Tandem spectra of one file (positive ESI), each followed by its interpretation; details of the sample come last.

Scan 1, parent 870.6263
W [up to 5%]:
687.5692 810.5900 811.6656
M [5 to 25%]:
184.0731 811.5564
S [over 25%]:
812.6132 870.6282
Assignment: Probably PC O-42:6, C50H90NO7P, as [M+Na]+. Confidence 0.87. Retention time: 7.7 min.
Annotated peaks: m/z 811.5564 C47H81NaO7P+ (C3H9N lost); m/z 812.6132 C50H85O6P+•; m/z 870.6282 C50H90NNaO7P+ (precursor)

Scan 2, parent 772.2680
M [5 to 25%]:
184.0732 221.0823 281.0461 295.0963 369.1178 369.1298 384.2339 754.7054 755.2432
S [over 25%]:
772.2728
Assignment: Reads as siloxane background ion. Confidence 0.95. Retention time: 9.1 min.

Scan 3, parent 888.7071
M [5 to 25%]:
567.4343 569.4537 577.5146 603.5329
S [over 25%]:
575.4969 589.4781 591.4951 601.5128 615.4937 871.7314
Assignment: Ion formula C57H94NO6+; adduct and structure open. A better scan would help confirm this. Retention time: 9.4 min.

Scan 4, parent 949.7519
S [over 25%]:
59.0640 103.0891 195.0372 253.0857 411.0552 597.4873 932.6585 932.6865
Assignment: Ion formula probably C59H101N2O7+. Another ion of the same compound would help confirm this. Retention time: 9.6 min.

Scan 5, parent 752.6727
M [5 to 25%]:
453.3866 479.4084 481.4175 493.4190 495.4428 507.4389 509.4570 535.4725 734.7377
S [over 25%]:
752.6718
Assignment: Ion formula C46H90NO6+; adduct and structure open. A better scan would help confirm this. Retention time: 9.8 min.

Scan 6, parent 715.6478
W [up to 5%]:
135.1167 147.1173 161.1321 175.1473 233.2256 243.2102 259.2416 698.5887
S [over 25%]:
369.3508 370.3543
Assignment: Candidate ion formulas, none certain: C42H87N2O6+, score 0.19. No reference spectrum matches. Retention time: 10.5 min.

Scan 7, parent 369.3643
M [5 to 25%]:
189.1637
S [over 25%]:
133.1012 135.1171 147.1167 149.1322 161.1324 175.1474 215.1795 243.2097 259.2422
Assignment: By mass alone: 161.1324 C12H17+, 149.1322 C11H17+, 147.1167 C11H15+, 135.1171 C10H15+, 133.1012 C10H13+. Formula: undetermined. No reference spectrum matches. Retention time: 10.6 min.

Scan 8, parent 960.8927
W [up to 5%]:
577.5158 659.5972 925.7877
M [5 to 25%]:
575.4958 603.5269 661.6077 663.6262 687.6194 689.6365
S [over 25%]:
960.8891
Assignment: Ion formula C61H118NO6+; adduct and structure open. Confidence 1.00. Retention time: 11.4 min.
Annotated peaks: m/z 577.5158 C37H69O4+; m/z 603.5269 C38H69NO4+•; m/z 659.5972 C43H79O4+; m/z 663.6262 C43H83O4+; m/z 687.6194 C44H81NO4+•; m/z 689.6365 C44H83NO4+•; m/z 960.8891 C61H118NO6+ (precursor)

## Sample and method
Sample origin: Homo sapiens
Sample: method: positive mode; time: baseline; material: serum; clinical group: stopped therapy within 6 months due to arthralgia; treatment: before aromatase inhibitor therapy
Data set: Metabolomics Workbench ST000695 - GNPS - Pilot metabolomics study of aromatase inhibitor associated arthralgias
